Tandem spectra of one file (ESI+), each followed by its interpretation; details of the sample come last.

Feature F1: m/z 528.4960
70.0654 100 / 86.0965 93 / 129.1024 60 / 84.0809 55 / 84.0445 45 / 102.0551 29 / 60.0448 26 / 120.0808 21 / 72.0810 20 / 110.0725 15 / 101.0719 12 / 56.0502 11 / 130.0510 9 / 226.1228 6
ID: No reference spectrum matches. No formula scored well. Fragments with one fitting formula: 120.0808 C8H10N+, 102.0551 C4H8NO2+, 101.0719 C4H9N2O+, 86.0965 C5H12N+, 84.0809 C5H10N+, 84.0445 C4H6NO+, 72.0810 C4H10N+, 70.0654 C4H8N+, 60.0448 C2H6NO+, 56.0502 C3H6N+. RT 2.3 min.

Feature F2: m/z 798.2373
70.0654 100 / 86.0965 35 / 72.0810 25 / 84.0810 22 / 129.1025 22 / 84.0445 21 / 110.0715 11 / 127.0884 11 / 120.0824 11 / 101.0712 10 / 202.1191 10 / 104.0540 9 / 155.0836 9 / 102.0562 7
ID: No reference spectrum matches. No formula scored well. Fragments with one fitting formula: 101.0712 C4H9N2O+, 86.0965 C5H12N+, 84.0810 C5H10N+, 84.0445 C4H6NO+, 72.0810 C4H10N+, 70.0654 C4H8N+. RT 3.1 min.

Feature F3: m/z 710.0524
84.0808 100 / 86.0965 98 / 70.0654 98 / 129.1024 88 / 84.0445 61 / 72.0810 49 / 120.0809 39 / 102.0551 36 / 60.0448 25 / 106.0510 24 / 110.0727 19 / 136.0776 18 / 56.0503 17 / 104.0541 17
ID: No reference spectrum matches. No formula scored well. Fragments with one fitting formula: 120.0809 C8H10N+, 102.0551 C4H8NO2+, 86.0965 C5H12N+, 84.0808 C5H10N+, 84.0445 C4H6NO+, 72.0810 C4H10N+, 70.0654 C4H8N+, 60.0448 C2H6NO+, 56.0503 C3H6N+. RT 3.2 min.

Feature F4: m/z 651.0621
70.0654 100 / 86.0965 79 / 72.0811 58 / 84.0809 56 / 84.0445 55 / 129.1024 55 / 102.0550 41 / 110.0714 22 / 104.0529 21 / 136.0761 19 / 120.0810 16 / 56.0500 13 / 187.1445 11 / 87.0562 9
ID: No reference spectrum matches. No formula scored well. Fragments with one fitting formula: 120.0810 C8H10N+, 102.0550 C4H8NO2+, 87.0562 C3H7N2O+, 86.0965 C5H12N+, 84.0809 C5H10N+, 84.0445 C4H6NO+, 72.0811 C4H10N+, 70.0654 C4H8N+, 56.0500 C3H6N+. RT 3.2 min.

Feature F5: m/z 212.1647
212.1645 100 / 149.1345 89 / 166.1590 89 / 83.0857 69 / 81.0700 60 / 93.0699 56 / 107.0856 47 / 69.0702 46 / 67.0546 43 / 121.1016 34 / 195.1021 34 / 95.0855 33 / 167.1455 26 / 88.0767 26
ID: Composition C12H22NO2+; not identified further. Confidence 1.00. RT 3.4 min.
Peak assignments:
  67.0546 C5H7+
  69.0702 C5H9+
  81.0700 C6H9+
  83.0857 C6H11+
  88.0767 C4H10NO+
  93.0699 C7H9+
  95.0855 C7H11+
  107.0856 C8H11+
  121.1016 C9H13+
  166.1590 C11H20N+
  212.1645 C12H22NO2+ precursor
Chance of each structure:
  azacyclotridecane-2,13-dione, O=C1CCCCCCCCCCC(=O)N1 as [M+H]+ 16%
  12-amino-12-oxododecanoic acid, NC(=O)CCCCCCCCCCC(=O)O as [M+H-H2O]+ (in silico) 9%
  something else 75%

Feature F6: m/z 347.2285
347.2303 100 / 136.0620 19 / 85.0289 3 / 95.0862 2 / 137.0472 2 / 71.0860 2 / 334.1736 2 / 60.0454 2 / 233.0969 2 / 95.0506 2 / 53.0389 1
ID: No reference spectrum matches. No formula scored well. Fragments with one fitting formula: 95.0862 C7H11+, 85.0289 C4H5O2+, 71.0860 C5H11+, 60.0454 C2H6NO+, 53.0389 C4H5+. RT 3.6 min.

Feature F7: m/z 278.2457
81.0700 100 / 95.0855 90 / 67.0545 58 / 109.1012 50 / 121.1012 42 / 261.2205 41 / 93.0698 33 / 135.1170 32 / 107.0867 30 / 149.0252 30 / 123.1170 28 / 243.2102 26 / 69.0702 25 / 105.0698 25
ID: Probably FA 18:3 amide, C18H31NO, as [M+H]+. Confidence 0.72. RT 5.0 min.
Peak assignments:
  67.0545 C5H7+
  69.0702 C5H9+
  81.0700 C6H9+
  93.0698 C7H9+
  95.0855 C7H11+
  105.0698 C8H9+
  107.0867 C8H11+
  109.1012 C8H13+
  121.1012 C9H13+
  123.1170 C9H15+
  135.1170 C10H15+
  243.2102 C18H27+
  261.2205 C18H29O+

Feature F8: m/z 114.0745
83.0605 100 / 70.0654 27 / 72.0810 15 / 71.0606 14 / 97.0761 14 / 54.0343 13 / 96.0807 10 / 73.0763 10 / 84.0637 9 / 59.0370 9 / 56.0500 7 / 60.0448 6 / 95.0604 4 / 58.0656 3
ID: Best ion formula, uncertain: C5H9N2O+. What was isolated is the M+1 isotope of that ion. Confidence 0.79. RT 6.0 min.

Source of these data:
Organism or sample type: Mus musculus
MS platform: Q-Exactive
Preparation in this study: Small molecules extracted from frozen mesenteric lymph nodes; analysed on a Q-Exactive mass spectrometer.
Run details: material: mesenteric lymph node; treatment: room air control; time: 4 weeks; genotype: LDLR knockout; latitude and longitude as deposited: 32.84 N, 117.26 W; medium: high-fat diet
Dataset: Mouse Mesenteric Lymph Node Metabolites
